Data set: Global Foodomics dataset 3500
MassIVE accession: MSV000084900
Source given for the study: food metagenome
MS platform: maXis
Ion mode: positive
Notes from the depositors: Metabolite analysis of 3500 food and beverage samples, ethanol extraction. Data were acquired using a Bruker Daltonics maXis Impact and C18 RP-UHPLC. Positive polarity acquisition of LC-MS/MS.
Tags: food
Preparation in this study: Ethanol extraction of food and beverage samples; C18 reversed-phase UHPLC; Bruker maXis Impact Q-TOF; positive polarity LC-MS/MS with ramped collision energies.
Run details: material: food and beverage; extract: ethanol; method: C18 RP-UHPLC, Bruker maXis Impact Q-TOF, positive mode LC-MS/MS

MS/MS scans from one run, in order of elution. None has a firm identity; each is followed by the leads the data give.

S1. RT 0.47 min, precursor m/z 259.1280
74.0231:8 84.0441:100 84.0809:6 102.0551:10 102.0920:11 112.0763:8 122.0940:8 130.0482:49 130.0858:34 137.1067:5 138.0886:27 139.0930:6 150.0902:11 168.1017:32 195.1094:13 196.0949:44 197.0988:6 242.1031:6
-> Likely formula C11H18N2O5 ([M+H]+, ion C11H19N2O5+). Class: Carboxylic acids and derivatives. Estimated probability 0.85.
Fragment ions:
  74.0231 = C2H4NO2+ loss of C9H15NO3
  84.0441 = C4H6NO+ loss of C7H13NO4
  84.0809 = C5H10N+ loss of C6H9NO5
  102.0551 = C4H8NO2+ loss of C7H11NO3
  102.0920 = C5H12NO+ loss of C6H7NO4
  112.0763 = C6H10NO+ loss of C5H9NO4
  122.0940 = C8H12N+ loss of C3H7NO5
  130.0482 = C5H8NO3+ loss of C6H11NO2
  130.0858 = C6H12NO2+ loss of C5H7NO3
  137.1067 = C8H13N2+ loss of C3H6O5
  138.0886 = C8H12NO+ loss of C3H7NO4
  150.0902 = C9H12NO+ loss of C2H7NO4
  168.1017 = C9H14NO2+ loss of C2H5NO3
  196.0949 = C10H14NO3+ loss of CH5NO2
  242.1031 = C11H16NO5+ loss of NH3
Ranked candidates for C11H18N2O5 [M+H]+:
  C=C(C)CC(NC(=O)CCC(N)C(=O)O)C(=O)O (in silico), p=0.12
  not listed, p=0.88

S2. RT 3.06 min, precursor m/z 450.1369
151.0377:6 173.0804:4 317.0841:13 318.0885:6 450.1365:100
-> Tentatively Vicianin, N#CC(OC1OC(COC2OCC(O)C(O)C2O)C(O)C(O)C1O)c1ccccc1 or a related isomer (C19H25NO10, [M+Na]+). Estimated probability 0.52.
Fragment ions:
  151.0377 = C8H7O3+
  173.0804 = C8H13O4+
  450.1365 = C19H25NNaO10+ precursor
Ranked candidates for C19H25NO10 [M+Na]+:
  Vicianin, N#CC(OC1OC(COC2OCC(O)C(O)C2O)C(O)C(O)C1O)c1ccccc1, p=0.52
  OCC1(O)COC(OCC2OC(Oc3c[nH]c4ccccc34)C(O)C(O)C2O)C1O, p=0.05
  not listed, p=0.43

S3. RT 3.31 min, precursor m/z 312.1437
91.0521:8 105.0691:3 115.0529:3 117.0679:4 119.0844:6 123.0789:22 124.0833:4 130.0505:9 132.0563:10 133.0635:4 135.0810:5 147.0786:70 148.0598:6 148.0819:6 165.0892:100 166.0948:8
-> Best ion formula, uncertain: C15H22NO6+. Estimated probability 0.76.
Fragment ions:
  91.0521 = C7H7+
  119.0844 = C9H11+ loss of C6H11NO6
  123.0789 = C8H11O+ loss of C7H11NO5
  130.0505 = C5H8NO3+ loss of C10H14O3
  135.0810 = C9H11O+ loss of C6H11NO5
  147.0786 = C10H11O+ loss of C5H11NO5
  148.0598 = C5H10NO4+ loss of C10H12O2
  165.0892 = C10H13O2+ loss of C5H9NO4

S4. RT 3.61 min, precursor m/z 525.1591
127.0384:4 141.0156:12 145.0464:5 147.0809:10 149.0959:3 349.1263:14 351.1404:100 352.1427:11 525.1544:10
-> Mass differences fit C6H8O6 to 349.1263. Formula candidates: C22H30NaO13+ (100% of fragment height).

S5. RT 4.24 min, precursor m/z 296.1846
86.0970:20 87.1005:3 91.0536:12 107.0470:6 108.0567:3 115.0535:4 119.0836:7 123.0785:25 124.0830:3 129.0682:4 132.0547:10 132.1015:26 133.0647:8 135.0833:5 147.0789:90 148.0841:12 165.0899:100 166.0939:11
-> Likely formula C16H25NO4 ([M+H]+, ion C16H26NO4+). Class: Carboxylic acids and derivatives. Estimated probability 0.79.
Fragment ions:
  86.0970 = C5H12N+
  91.0536 = C7H7+
  107.0470 = C7H7O+ loss of C9H19NO3
  119.0836 = C9H11+ loss of C7H15NO4
  123.0785 = C8H11O+ loss of C8H15NO3
  132.1015 = C6H14NO2+ loss of C10H12O2
  133.0647 = C9H9O+ loss of C7H17NO3
  147.0789 = C10H11O+ loss of C6H15NO3
  165.0899 = C10H13O2+ loss of C6H13NO2

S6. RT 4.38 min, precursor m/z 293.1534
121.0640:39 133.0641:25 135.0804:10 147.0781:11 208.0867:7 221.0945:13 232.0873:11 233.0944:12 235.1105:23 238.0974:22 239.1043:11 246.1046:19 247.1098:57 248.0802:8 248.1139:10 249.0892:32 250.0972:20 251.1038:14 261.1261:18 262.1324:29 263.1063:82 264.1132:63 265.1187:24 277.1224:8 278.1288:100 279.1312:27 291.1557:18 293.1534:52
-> Best ion formula, uncertain: C20H21O2+. Estimated probability 0.79.
Fragment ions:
  121.0640 = C8H9O+ loss of C12H12O
  133.0641 = C9H9O+ loss of C11H12O
  135.0804 = C9H11O+ loss of C11H10O
  147.0781 = C10H11O+ loss of C10H10O
  221.0945 = C16H13O+ loss of C4H8O
  233.0944 = C17H13O+ loss of C3H8O
  235.1105 = C17H15O+ loss of C3H6O
  239.1043 = C16H15O2+ loss of C4H6
  247.1098 = C18H15O+ loss of C2H6O
  249.0892 = C17H13O2+ loss of C3H8
  251.1038 = C17H15O2+ loss of C3H6
  261.1261 = C19H17O+ loss of CH4O
  263.1063 = C18H15O2+ loss of C2H6
  277.1224 = C19H17O2+ loss of CH4
  293.1534 = C20H21O2+ precursor

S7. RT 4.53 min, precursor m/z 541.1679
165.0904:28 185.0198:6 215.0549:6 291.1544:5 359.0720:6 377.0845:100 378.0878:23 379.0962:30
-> Formula candidates: C26H30NaO11+ (100% of fragment height).

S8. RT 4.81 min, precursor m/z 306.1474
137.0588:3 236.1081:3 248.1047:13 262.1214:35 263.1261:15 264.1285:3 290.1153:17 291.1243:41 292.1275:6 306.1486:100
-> Formula candidates: C20H20NO2+ (81% of fragment height). Assuming C20H20NO2+: fragment formulas: 290.1153 C19H16NO2+, 262.1214 C18H16NO+, 248.1047 C17H14NO+, 137.0588 C8H9O2+.

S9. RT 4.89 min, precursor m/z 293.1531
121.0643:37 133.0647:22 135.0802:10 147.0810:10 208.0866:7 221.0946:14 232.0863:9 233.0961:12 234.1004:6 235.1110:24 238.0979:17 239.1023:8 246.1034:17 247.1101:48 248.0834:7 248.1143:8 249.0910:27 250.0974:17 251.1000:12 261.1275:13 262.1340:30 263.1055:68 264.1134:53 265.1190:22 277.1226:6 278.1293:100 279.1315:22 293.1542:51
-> Best ion formula, uncertain: C20H21O2+. Estimated probability 0.79.
Fragment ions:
  121.0643 = C8H9O+ loss of C12H12O
  133.0647 = C9H9O+ loss of C11H12O
  135.0802 = C9H11O+ loss of C11H10O
  147.0810 = C10H11O+ loss of C10H10O
  221.0946 = C16H13O+ loss of C4H8O
  233.0961 = C17H13O+ loss of C3H8O
  235.1110 = C17H15O+ loss of C3H6O
  247.1101 = C18H15O+ loss of C2H6O
  249.0910 = C17H13O2+ loss of C3H8
  261.1275 = C19H17O+ loss of CH4O
  263.1055 = C18H15O2+ loss of C2H6
  277.1226 = C19H17O2+ loss of CH4
  293.1542 = C20H21O2+ precursor

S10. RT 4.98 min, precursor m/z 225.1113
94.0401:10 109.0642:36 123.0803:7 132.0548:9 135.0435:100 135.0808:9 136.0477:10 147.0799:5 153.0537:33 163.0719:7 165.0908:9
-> Likely formula C12H16O4 ([M+H]+, ion C12H17O4+). Estimated probability 0.81.
Fragment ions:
  109.0642 = C7H9O+ loss of C5H8O3
  123.0803 = C8H11O+ loss of C4H6O3
  135.0435 = C8H7O2+ loss of C4H10O2
  135.0808 = C9H11O+ loss of C3H6O3
  147.0799 = C10H11O+ loss of C2H6O3
  153.0537 = C8H9O3+ loss of C4H8O
  165.0908 = C10H13O2+ loss of C2H4O2
Ranked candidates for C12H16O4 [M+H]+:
  4-(1-methoxypropan-2-yloxy)-2-methylbenzoic acid, COCC(C)Oc1ccc(C(=O)O)c(C)c1, p=0.11
  4-hydroxybutyl 4-methoxybenzoate, COc1ccc(C(=O)OCCCCO)cc1 (in silico), p=0.04
  not listed, p=0.85

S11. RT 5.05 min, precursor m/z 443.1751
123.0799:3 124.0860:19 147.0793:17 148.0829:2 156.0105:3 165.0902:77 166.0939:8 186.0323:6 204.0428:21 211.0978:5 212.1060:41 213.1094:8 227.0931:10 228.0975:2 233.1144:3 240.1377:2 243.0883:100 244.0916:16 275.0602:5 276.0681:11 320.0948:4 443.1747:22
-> Formula candidates: C22H27N4O4S+ (100% of fragment height).

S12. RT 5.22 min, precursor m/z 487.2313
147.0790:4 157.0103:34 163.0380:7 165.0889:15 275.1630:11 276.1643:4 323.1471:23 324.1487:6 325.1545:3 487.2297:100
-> Formula candidates: C27H35O8+ (93% of fragment height).

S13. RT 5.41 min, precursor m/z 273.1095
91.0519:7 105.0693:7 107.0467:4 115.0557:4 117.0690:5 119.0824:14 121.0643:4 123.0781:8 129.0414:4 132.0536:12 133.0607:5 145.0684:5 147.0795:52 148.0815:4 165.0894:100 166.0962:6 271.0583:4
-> Formula candidates: C11H17N2O6+ (89% of fragment height).

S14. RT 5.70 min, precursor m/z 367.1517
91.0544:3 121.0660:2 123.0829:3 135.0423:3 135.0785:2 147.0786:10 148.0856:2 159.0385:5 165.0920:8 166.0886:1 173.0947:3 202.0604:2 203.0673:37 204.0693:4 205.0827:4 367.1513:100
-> [M+Na]+ of C20H24O5; best candidate, uncertain: CC=Cc1ccc(OC(C)C(O)c2ccc(O)c(OC)c2)c(OC)c1. This scan alone may not settle the call. Estimated probability 0.53.
Fragment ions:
  91.0544 = C7H7+
  173.0947 = C12H13O+ loss of C8H11NaO4
  367.1513 = C20H24NaO5+ precursor
Ranked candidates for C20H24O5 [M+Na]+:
  CC=Cc1ccc(OC(C)C(O)c2ccc(O)c(OC)c2)c(OC)c1, p=0.53
  not listed, p=0.47

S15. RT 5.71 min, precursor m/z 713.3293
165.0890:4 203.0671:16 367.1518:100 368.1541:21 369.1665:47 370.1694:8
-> Formula candidates: C42H49O10+ (96% of fragment height).

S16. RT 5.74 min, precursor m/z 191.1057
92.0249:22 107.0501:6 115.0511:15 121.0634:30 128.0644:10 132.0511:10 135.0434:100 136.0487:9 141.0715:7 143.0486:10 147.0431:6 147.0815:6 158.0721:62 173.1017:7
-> Likely formula C12H14O2 ([M+H]+, ion C12H15O2+). Estimated probability 0.82.
Fragment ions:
  107.0501 = C7H7O+ loss of C5H8O
  121.0634 = C8H9O+ loss of C4H6O
  135.0434 = C8H7O2+ loss of C4H8
  143.0486 = C10H7O+ loss of C2H8O
  147.0431 = C9H7O2+ loss of C3H8

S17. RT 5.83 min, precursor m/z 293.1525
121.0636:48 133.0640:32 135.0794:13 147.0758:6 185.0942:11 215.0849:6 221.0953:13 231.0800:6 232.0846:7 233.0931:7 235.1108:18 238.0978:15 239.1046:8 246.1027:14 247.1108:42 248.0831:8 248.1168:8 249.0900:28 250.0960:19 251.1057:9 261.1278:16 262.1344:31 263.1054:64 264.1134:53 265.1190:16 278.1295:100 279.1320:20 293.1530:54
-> Best ion formula, uncertain: C20H21O2+. Estimated probability 0.79.
Fragment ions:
  121.0636 = C8H9O+ loss of C12H12O
  133.0640 = C9H9O+ loss of C11H12O
  135.0794 = C9H11O+ loss of C11H10O
  185.0942 = C13H13O+ loss of C7H8O
  215.0849 = C17H11+ loss of C3H10O2
  221.0953 = C16H13O+ loss of C4H8O
  231.0800 = C17H11O+ loss of C3H10O
  233.0931 = C17H13O+ loss of C3H8O
  235.1108 = C17H15O+ loss of C3H6O
  239.1046 = C16H15O2+ loss of C4H6
  247.1108 = C18H15O+ loss of C2H6O
  249.0900 = C17H13O2+ loss of C3H8
  251.1057 = C17H15O2+ loss of C3H6
  261.1278 = C19H17O+ loss of CH4O
  263.1054 = C18H15O2+ loss of C2H6
  293.1530 = C20H21O2+ precursor

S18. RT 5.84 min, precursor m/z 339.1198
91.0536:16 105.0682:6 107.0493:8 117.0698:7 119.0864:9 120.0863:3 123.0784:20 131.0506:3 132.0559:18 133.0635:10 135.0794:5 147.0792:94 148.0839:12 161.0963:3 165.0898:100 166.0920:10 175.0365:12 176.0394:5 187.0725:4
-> Formula candidates: C15H19N2O7+ (91% of fragment height).

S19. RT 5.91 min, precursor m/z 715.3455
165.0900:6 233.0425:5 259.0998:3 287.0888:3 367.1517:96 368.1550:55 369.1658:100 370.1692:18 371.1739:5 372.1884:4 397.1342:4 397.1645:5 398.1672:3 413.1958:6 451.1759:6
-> Best ion formula, uncertain: C40H52NaO10+. This scan alone may not settle the call. Estimated probability 0.74.
Fragment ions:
  165.0900 = C10H13O2+
  397.1645 = C23H25O6+
  413.1958 = C24H29O6+
  451.1759 = C26H27O7+
